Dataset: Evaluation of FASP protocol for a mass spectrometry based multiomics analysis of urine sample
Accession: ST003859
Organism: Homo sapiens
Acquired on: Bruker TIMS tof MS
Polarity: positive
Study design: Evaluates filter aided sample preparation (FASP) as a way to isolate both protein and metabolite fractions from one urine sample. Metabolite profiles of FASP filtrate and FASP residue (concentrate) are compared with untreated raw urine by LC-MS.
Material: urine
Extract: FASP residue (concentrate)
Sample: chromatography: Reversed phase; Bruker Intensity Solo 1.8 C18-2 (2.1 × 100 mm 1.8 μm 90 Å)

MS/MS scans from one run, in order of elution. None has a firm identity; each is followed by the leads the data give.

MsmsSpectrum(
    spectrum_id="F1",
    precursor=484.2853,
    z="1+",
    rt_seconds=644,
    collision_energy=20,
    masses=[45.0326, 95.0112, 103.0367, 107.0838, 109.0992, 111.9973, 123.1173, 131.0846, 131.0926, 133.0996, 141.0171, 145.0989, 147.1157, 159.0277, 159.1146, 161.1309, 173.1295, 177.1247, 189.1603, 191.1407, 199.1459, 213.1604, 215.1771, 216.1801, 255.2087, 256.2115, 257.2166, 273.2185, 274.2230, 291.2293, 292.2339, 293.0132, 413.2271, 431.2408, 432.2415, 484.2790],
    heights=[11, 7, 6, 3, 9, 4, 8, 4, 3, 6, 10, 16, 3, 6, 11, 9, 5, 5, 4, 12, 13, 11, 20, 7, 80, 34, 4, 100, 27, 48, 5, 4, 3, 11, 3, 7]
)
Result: [M+NH4]+ of C25H38O8; probably Androsterone glucuronide, CC12CCC3C(CCC4CC(OC5OC(C(=O)O)C(O)C(O)C5O)CCC43C)C1CCC2=O or a near isomer. Confidence 0.73.
Ranked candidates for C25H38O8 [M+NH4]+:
  Androsterone glucuronide, CC12CCC3C(CCC4CC(OC5OC(C(=O)O)C(O)C(O)C5O)CCC43C)C1CCC2=O: 0.73
  5alpha-dihydrotestosterone 17-O-(beta-glucuronate), CC12CCC(=O)CC1CCC1C2CCC2(C)C(OC3OC(C(=O)O)C(O)C(O)C3O)CCC12: 0.05
  not listed: 0.22
Peaks:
  45.0326 C2H5O+
  95.0112 C5H3O2+
  133.0996 C10H13+
  141.0171 C6H5O4+
  159.0277 C6H7O5+
  161.1309 C12H17+
  191.1407 C13H19O+
  199.1459 C15H19+
  215.1771 C16H23+
  255.2087 C19H27+
  273.2185 C19H29O+
  291.2293 C19H31O2+
  431.2408 C25H35O6+ loss of 2 H2O + NH3

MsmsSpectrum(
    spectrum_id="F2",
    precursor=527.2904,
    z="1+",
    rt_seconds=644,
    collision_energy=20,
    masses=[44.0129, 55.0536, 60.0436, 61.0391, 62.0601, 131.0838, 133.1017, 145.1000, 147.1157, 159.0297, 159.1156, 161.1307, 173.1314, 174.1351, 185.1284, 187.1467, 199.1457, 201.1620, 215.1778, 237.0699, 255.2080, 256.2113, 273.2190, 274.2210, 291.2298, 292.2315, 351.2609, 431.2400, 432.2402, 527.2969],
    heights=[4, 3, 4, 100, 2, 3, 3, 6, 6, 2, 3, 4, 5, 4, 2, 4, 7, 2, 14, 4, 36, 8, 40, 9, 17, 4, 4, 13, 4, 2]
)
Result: By mass alone: 173.1314 C13H17+, 147.1157 C11H15+, 145.1000 C11H13+. No confident formula. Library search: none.

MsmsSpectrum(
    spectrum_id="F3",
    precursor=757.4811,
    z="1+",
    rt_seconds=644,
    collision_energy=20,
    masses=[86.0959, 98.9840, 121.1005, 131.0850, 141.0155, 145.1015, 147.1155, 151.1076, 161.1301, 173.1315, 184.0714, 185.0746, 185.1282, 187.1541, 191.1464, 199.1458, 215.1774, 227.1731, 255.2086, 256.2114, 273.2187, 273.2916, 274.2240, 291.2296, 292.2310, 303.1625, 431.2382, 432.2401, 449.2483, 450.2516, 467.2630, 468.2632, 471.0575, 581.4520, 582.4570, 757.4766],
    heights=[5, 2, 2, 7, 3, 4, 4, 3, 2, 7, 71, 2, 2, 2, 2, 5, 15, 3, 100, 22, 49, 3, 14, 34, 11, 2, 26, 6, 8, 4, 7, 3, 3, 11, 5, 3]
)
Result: Mass differences fit C6H8O6 to 581.4520. By mass alone: 173.1315 C13H17+, 131.0850 C10H11+. No confident formula. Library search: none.

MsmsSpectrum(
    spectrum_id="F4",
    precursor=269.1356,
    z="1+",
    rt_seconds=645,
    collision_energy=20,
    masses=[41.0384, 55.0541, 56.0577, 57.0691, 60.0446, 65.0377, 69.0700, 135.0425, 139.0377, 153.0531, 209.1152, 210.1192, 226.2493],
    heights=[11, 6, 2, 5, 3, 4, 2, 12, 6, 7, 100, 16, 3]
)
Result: Tentative composition C14H21O5+. Confidence 0.61.
Ranked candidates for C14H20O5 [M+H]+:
  CCCCCc1oc(CCC(=O)O)c(C(=O)O)c1C: 0.48
  not listed: 0.52
Peaks:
  41.0384 C3H5+
  55.0541 C4H7+
  57.0691 C4H9+
  135.0425 C8H7O2+
  139.0377 C7H7O3+
  153.0531 C8H9O3+
  209.1152 C12H17O3+ loss of C2H4O2

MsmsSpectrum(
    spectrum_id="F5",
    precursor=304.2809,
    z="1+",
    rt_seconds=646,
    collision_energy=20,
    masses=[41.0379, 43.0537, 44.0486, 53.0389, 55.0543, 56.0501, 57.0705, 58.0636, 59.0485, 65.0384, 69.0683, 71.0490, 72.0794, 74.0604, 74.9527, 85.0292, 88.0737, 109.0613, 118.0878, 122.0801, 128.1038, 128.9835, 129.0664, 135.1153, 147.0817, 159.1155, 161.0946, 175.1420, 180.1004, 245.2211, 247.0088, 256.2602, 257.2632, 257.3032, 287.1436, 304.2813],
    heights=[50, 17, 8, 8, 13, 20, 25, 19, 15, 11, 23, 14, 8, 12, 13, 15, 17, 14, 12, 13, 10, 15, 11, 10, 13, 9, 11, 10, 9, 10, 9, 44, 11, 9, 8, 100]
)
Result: By mass alone: 71.0490 C4H7O+, 65.0384 C5H5+, 59.0485 C3H7O+, 55.0543 C4H7+, 43.0537 C3H7+, 41.0379 C3H5+. No confident formula. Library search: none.

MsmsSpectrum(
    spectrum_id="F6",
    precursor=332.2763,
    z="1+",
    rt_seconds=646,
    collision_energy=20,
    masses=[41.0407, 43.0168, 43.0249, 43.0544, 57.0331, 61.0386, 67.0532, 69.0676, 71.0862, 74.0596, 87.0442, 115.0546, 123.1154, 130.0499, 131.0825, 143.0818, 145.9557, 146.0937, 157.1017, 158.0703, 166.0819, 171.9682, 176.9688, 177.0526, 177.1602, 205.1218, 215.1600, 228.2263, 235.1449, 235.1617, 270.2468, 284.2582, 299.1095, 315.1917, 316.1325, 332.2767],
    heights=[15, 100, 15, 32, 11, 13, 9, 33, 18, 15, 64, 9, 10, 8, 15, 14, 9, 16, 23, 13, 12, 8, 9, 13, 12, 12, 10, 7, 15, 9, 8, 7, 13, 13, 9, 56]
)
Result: Tentative composition C18H38NO4+.

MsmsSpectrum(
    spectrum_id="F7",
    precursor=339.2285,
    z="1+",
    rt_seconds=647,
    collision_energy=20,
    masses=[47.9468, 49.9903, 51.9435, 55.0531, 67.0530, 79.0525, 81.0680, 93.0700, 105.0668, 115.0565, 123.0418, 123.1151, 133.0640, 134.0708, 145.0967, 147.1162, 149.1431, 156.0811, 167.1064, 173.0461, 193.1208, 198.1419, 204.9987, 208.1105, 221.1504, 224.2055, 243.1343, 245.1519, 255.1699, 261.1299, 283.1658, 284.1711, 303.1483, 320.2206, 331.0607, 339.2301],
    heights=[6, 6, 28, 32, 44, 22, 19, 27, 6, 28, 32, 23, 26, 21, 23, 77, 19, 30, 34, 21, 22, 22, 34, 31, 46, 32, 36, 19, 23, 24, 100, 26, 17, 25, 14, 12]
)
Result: Tentative composition C23H31O2+. Much of the strong signal is not assigned to this ion.

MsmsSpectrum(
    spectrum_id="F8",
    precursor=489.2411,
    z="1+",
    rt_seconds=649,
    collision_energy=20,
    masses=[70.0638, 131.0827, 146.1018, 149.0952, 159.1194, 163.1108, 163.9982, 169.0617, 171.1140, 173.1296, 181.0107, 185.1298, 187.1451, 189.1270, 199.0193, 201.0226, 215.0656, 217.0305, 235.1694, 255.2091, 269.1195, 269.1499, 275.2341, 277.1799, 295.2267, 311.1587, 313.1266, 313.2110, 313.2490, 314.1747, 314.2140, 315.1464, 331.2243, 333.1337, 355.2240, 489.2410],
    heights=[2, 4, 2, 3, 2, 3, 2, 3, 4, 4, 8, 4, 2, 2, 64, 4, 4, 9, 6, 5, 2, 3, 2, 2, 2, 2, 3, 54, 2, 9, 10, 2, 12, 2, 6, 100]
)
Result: [M+Na]+ of C25H38O8; probably Androsterone glucuronide, CC12CCC3C(CCC4CC(OC5OC(C(=O)O)C(O)C(O)C5O)CCC43C)C1CCC2=O or a near isomer. Confidence 0.85.
Ranked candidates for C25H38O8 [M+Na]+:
  Androsterone glucuronide, CC12CCC3C(CCC4CC(OC5OC(C(=O)O)C(O)C(O)C5O)CCC43C)C1CCC2=O: 0.85
  5alpha-dihydrotestosterone 17-O-(beta-glucuronate), CC12CCC(=O)CC1CCC1C2CCC2(C)C(OC3OC(C(=O)O)C(O)C(O)C3O)CCC12: 0.05
  not listed: 0.10
Peaks:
  149.0952 C10H13O+
  163.1108 C11H15O+
  169.0617 C10H10NaO+
  199.0193 C6H8NaO6+
  215.0656 C11H12NaO3+
  217.0305 C6H10NaO7+
  255.2091 C19H27+
  269.1499 C16H22NaO2+
  313.1266 C15H21O7+
  313.2110 C19H30NaO2+
  331.2243 C21H31O3+
  355.2240 C23H31O3+
  489.2410 C25H38NaO8+ precursor
